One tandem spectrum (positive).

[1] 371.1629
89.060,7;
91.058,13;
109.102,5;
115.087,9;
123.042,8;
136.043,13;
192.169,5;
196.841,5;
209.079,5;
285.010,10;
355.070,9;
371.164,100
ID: Likely siloxane background ion. A better scan would help confirm this. RT = 373 s

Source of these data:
Mass spectrometer: Q Exactive
Run type: blank
Project: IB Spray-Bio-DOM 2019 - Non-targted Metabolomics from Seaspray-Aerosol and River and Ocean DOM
